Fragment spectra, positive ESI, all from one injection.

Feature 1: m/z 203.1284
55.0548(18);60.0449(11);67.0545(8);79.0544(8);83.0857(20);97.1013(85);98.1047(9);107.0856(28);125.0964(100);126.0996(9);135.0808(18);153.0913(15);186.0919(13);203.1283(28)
[M+H]+ of C10H18O4; best candidate, uncertain: COC(=O)CCCCCCCC(=O)O. (p = 0.65). Observed at 3.7 min.
Peak formulas, by exact mass: 203.1283: C10H19O4+ (precursor); 153.0913: C9H13O2+ (loss of CH6O2); 135.0808: C9H11O+ (loss of CH8O3); 125.0964: C8H13O+ (loss of C2H6O3); 107.0856: C8H11+ (loss of C2H8O4); 97.1013: C7H13+; 83.0857: C6H11+; 79.0544: C6H7+; 67.0545: C5H7+; 55.0548: C4H7+
Ranked candidates for C10H18O4 [M+H]+: COC(=O)CCCCCCCC(=O)O: 0.65; Sebacic acid, O=C(O)CCCCCCCCC(=O)O: 0.09; something else: 0.26

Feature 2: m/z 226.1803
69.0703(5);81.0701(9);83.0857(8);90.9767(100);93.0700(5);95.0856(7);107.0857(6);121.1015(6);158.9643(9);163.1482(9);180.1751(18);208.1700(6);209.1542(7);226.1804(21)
Tentative composition C13H24NO2+. Some main peaks are unassigned, so the spectrum may be mixed. Observed at 3.8 min.

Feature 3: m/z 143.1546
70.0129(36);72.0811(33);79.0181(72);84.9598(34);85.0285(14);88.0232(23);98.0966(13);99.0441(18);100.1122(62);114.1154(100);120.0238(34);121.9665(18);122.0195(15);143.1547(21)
Likely formula C8H18N2 ([M+H]+, ion C8H19N2+). Some main peaks are unassigned, so the spectrum may be mixed. Observed at 3.7 min.

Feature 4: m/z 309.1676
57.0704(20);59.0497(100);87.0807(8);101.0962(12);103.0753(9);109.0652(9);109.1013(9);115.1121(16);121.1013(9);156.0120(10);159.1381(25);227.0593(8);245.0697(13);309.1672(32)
Tentative composition C15H26NaO5+. This spectrum alone may not be enough to confirm it. (p = 0.52). Observed at 3.9 min.
Peak formulas, by exact mass: 309.1672: C15H26NaO5+ (precursor); 159.1381: C9H19O2+; 121.1013: C9H13+; 115.1121: C7H15O+; 109.1013: C8H13+; 109.0652: C7H9O+; 103.0753: C5H11O2+; 101.0962: C6H13O+; 87.0807: C5H11O+; 59.0497: C3H7O+; 57.0704: C4H9+

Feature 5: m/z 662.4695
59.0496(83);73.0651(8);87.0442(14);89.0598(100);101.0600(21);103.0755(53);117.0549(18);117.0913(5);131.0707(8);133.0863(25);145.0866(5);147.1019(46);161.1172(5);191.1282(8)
Tentative composition C31H68NO13+. Class: Organooxygen compounds. (p = 0.81). Observed at 3.7 min.
Peak formulas, by exact mass: 191.1282: C9H19O4+; 161.1172: C8H17O3+; 147.1019: C7H15O3+; 145.0866: C7H13O3+; 133.0863: C6H13O3+; 131.0707: C6H11O3+; 117.0913: C6H13O2+; 117.0549: C5H9O3+; 103.0755: C5H11O2+; 101.0600: C5H9O2+; 89.0598: C4H9O2+; 87.0442: C4H7O2+; 73.0651: C4H9O+; 59.0496: C3H7O+
Ranked candidates for C31H64O13 [M+NH4]+: CCCCCCOCCOCCOCCOCCOCCOCCOCCOCCOCCOCCOCCOCCOC: 0.49; something else: 0.51

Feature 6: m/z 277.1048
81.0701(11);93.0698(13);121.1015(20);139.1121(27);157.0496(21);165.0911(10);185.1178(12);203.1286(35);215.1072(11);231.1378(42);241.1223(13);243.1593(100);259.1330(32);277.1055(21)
Tentative composition C13H18NaO5+. Another ion of the same compound would help confirm this. Some main peaks are unassigned, so the spectrum may be mixed. Observed at 3.7 min.

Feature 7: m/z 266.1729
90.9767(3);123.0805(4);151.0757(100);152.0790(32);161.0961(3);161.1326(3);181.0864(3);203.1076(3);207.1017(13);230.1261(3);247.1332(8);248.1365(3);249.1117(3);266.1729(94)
Ion formula C13H25NNaO3+; adduct and structure open. Another ion of the same compound would help confirm this. Some main peaks are unassigned, so the spectrum may be mixed. Observed at 3.8 min.

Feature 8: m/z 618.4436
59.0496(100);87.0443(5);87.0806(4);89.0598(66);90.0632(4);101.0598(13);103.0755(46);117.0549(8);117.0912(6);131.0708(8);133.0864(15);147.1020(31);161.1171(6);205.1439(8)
Likely formula C29H60O12 ([M+NH4]+, ion C29H64NO12+). Class: Organooxygen compounds. (p = 0.85). Observed at 3.7 min.
Peak formulas, by exact mass: 205.1439: C10H21O4+; 161.1171: C8H17O3+; 147.1020: C7H15O3+; 133.0864: C6H13O3+; 131.0708: C6H11O3+; 117.0912: C6H13O2+; 117.0549: C5H9O3+; 103.0755: C5H11O2+; 101.0598: C5H9O2+; 89.0598: C4H9O2+; 87.0806: C5H11O+; 87.0443: C4H7O2+; 59.0496: C3H7O+
Ranked candidates for C29H60O12 [M+NH4]+: CCCCCCOCCOCCOCCOCCOCCOCCOCCOCCOCCOCCOCCOC: 0.44; something else: 0.56

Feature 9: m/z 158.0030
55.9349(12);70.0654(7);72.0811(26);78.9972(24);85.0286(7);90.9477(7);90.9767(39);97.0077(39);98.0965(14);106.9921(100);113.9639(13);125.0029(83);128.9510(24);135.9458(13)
Small ions: 85.0286 C4H5O2+. Observed at 3.6 min.

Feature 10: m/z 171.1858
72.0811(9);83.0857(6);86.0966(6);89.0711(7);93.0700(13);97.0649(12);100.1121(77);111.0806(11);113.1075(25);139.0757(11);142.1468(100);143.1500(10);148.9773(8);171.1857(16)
Likely formula C10H22N2 ([M+H]+, ion C10H23N2+). (p = 0.80). Observed at 3.7 min.
Peak formulas, by exact mass: 171.1857: C10H23N2+ (precursor); 113.1075: C6H13N2+ (loss of C4H10); 100.1121: C6H14N+ (loss of C4H9N); 93.0700: C7H9+ (loss of C3H14N2); 86.0966: C5H12N+ (loss of C5H11N); 83.0857: C6H11+ (loss of C4H12N2); 72.0811: C4H10N+ (loss of C6H13N)

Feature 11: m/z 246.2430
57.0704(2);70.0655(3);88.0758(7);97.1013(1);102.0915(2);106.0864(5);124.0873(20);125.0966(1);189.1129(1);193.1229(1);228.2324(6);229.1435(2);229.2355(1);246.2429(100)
Ion formula C14H32NO2+; adduct and structure open. Observed at 3.8 min.

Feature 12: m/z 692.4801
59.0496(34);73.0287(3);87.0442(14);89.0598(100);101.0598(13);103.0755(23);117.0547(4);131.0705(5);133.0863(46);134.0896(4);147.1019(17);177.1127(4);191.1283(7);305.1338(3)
Likely formula C32H66O14 ([M+NH4]+, ion C32H70NO14+). Class: Organooxygen compounds. (p = 0.73). Observed at 3.6 min.
Peak formulas, by exact mass: 191.1283: C9H19O4+; 147.1019: C7H15O3+; 133.0863: C6H13O3+; 131.0705: C6H11O3+; 117.0547: C5H9O3+; 103.0755: C5H11O2+; 101.0598: C5H9O2+; 89.0598: C4H9O2+; 87.0442: C4H7O2+; 59.0496: C3H7O+

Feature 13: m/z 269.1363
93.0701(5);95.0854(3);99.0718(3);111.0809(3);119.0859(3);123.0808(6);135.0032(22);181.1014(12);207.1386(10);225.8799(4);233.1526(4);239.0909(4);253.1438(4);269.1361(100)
Small ions: 119.0859 C9H11+, 111.0809 C7H11O+, 95.0854 C7H11+, 93.0701 C7H9+. Observed at 3.6 min.

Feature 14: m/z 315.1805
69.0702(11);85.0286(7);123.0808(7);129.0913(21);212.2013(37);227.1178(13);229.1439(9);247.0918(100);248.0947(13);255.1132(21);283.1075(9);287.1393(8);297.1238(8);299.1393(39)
Small ions: 129.0913 C7H13O2+, 123.0808 C8H11O+, 85.0286 C4H5O2+, 69.0702 C5H9+. Observed at 3.7 min.

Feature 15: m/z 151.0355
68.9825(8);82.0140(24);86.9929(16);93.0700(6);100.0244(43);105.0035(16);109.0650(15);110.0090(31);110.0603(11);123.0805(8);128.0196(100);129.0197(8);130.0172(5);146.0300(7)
Probably not a sample metabolite as such: magnesium adduct ion, MgC5H7N2O2+. (p = 0.79). Observed at 3.7 min.

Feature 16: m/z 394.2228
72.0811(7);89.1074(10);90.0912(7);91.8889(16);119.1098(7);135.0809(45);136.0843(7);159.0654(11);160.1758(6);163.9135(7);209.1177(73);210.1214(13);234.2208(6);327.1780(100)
Tentative composition C21H32NO6+. Observed at 3.6 min.

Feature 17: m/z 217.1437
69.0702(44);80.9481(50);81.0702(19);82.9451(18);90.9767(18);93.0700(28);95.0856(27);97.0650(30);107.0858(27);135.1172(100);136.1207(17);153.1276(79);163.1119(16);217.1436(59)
Likely Undecanedioic acid, O=C(O)CCCCCCCCCC(=O)O (C11H20O4, [M+H]+). Class: Fatty Acyls. (p = 0.79). Observed at 3.7 min.
Peak formulas, by exact mass: 217.1436: C11H21O4+ (precursor); 163.1119: C11H15O+ (loss of 3 H2O); 153.1276: C10H17O+ (loss of CH2O2 + H2O); 135.1172: C10H15+ (loss of CH6O4); 107.0858: C8H11+; 97.0650: C6H9O+; 95.0856: C7H11+; 93.0700: C7H9+; 81.0702: C6H9+; 69.0702: C5H9+
Ranked candidates for C11H20O4 [M+H]+: Undecanedioic acid, O=C(O)CCCCCCCCCC(=O)O: 0.79; something else: 0.21

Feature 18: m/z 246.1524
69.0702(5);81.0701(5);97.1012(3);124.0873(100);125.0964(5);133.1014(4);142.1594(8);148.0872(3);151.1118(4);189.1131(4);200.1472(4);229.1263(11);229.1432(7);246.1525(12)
Ion formula C12H24NO2S+; adduct and structure open. Observed at 3.8 min.

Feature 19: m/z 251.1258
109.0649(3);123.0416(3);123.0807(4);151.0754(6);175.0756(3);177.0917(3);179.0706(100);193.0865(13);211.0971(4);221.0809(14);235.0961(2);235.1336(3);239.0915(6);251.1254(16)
Tentative composition C12H20NaO4+. Another ion of the same compound would help confirm this. Observed at 3.7 min.

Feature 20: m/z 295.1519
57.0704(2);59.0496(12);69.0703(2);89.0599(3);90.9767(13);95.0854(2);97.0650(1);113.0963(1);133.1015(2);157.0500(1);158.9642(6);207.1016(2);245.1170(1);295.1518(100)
Ion formula C14H24NaO5+; adduct and structure open. Another ion of the same compound would help confirm this. (p = 0.95). Observed at 3.7 min.
Peak formulas, by exact mass: 295.1518: C14H24NaO5+ (precursor); 207.1016: C12H15O3+ (loss of C2H9NaO2); 157.0500: C7H9O4+; 133.1015: C10H13+; 113.0963: C7H13O+; 97.0650: C6H9O+; 95.0854: C7H11+; 89.0599: C4H9O2+; 69.0703: C5H9+; 59.0496: C3H7O+; 57.0704: C4H9+

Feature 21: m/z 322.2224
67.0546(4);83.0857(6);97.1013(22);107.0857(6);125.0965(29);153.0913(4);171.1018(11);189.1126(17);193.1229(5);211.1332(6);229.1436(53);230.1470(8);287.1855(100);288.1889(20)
Tentatively bis(3-hydroxypropyl) nonanedioate, O=C(CCCCCCCC(=O)OCCCO)OCCCO or a related isomer (C15H28O6, [M+NH4]+). (p = 0.51). Observed at 3.6 min.
Peak formulas, by exact mass: 287.1855: C15H27O5+ (loss of H2O + NH3); 229.1436: C12H21O4+ (loss of C3H11NO2); 211.1332: C12H19O3+; 193.1229: C12H17O2+; 189.1126: C9H17O4+; 171.1018: C9H15O3+; 153.0913: C9H13O2+; 125.0965: C8H13O+; 107.0857: C8H11+; 97.1013: C7H13+; 83.0857: C6H11+
Ranked candidates for C15H28O6 [M+NH4]+: bis(3-hydroxypropyl) nonanedioate, O=C(CCCCCCCC(=O)OCCCO)OCCCO: 0.41; bis(2-hydroxypropyl) nonanedioate, CC(O)COC(=O)CCCCCCCC(=O)OCC(C)O: 0.11; something else: 0.48

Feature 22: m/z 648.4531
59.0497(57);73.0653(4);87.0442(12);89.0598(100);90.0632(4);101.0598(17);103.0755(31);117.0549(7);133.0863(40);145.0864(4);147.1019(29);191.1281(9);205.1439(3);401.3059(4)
Likely formula C30H62O13 ([M+NH4]+, ion C30H66NO13+). Class: Organooxygen compounds. (p = 0.86). Observed at 3.5 min.
Peak formulas, by exact mass: 191.1281: C9H19O4+; 147.1019: C7H15O3+; 133.0863: C6H13O3+; 117.0549: C5H9O3+; 103.0755: C5H11O2+; 101.0598: C5H9O2+; 89.0598: C4H9O2+; 87.0442: C4H7O2+; 59.0497: C3H7O+

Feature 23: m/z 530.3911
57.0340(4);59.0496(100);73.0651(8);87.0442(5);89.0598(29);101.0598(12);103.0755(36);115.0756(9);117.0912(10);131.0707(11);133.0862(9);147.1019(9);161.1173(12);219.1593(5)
Tentative composition C25H56NO10+. (p = 0.60). Observed at 3.7 min.
Peak formulas, by exact mass: 219.1593: C11H23O4+; 161.1173: C8H17O3+; 147.1019: C7H15O3+; 133.0862: C6H13O3+; 131.0707: C6H11O3+; 117.0912: C6H13O2+; 115.0756: C6H11O2+; 103.0755: C5H11O2+; 101.0598: C5H9O2+; 89.0598: C4H9O2+; 87.0442: C4H7O2+; 73.0651: C4H9O+; 59.0496: C3H7O+; 57.0340: C3H5O+
Ranked candidates for C25H52O10 [M+NH4]+: CCCCCCOCCOCCOCCOCCOCCOCCOCCOCCOCCOC: 0.44; something else: 0.56

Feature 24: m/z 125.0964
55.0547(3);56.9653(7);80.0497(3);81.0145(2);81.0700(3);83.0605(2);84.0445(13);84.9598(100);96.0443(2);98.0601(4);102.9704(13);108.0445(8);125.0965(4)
Tentative composition C8H13O+. This scan alone may not settle the call. Some main peaks are unassigned, so the spectrum may be mixed. Observed at 3.7 min.

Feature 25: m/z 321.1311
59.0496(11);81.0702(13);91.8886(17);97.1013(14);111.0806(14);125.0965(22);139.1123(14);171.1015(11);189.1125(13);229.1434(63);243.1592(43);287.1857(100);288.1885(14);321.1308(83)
Tentative composition C12H26KO7+. Another ion of the same compound would help confirm this. (p = 0.85). Observed at 3.7 min.
Peak formulas, by exact mass: 321.1308: C12H26KO7+ (precursor); 229.1434: C12H21O4+ (loss of H5KO3); 189.1125: C9H17O4+; 171.1015: C9H15O3+; 139.1123: C9H15O+; 125.0965: C8H13O+; 111.0806: C7H11O+; 97.1013: C7H13+; 81.0702: C6H9+; 59.0496: C3H7O+

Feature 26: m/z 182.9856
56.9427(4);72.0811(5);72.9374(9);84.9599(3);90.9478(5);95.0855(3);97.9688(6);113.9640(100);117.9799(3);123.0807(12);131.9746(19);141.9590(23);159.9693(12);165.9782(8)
Likely inorganic or metal-containing ion. (p = 0.80). Observed at 3.5 min.

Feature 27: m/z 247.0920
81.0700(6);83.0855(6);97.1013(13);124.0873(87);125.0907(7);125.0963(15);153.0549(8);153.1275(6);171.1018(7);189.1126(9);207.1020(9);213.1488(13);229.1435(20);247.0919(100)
Small ions: 124.0873 C6H10N3+, 81.0700 C6H9+. Observed at 3.7 min.

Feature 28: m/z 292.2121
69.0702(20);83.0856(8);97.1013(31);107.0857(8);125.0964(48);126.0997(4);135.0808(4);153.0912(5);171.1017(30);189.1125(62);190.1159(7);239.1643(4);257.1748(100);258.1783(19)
[M+NH4]+ of C14H26O5; best candidate, uncertain: neopentyl glycol azelate, CC(C)(CO)COC(=O)CCCCCCCC(=O)O. Class: Hydroxy acids and derivatives. (p = 0.54). Observed at 3.8 min.
Peak formulas, by exact mass: 257.1748: C14H25O4+ (loss of H2O + NH3); 239.1643: C14H23O3+ (loss of 2 H2O + NH3); 189.1125: C9H17O4+; 153.0912: C9H13O2+; 125.0964: C8H13O+; 107.0857: C8H11+; 97.1013: C7H13+; 83.0856: C6H11+; 69.0702: C5H9+
Ranked candidates for C14H26O5 [M+NH4]+: neopentyl glycol azelate, CC(C)(CO)COC(=O)CCCCCCCC(=O)O: 0.54; 9-(5-hydroxypentoxy)-9-oxononanoic acid, O=C(O)CCCCCCCC(=O)OCCCCCO: 0.04; something else: 0.42

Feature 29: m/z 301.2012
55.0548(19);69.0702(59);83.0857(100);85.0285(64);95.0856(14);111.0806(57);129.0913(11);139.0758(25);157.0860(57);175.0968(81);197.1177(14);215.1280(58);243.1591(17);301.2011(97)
Tentative composition C16H29O5+. (p = 0.74). Observed at 3.8 min.
Peak formulas, by exact mass: 301.2011: C16H29O5+ (precursor); 243.1591: C13H23O4+ (loss of C3H6O); 215.1280: C11H19O4+ (loss of C5H10O); 197.1177: C11H17O3+; 175.0968: C8H15O4+; 157.0860: C8H13O3+; 139.0758: C8H11O2+; 129.0913: C7H13O2+; 111.0806: C7H11O+; 95.0856: C7H11+; 85.0285: C4H5O2+; 83.0857: C6H11+; 69.0702: C5H9+; 55.0548: C4H7+

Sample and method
Sample origin: Homo sapiens
MS platform: Q Exactive
Study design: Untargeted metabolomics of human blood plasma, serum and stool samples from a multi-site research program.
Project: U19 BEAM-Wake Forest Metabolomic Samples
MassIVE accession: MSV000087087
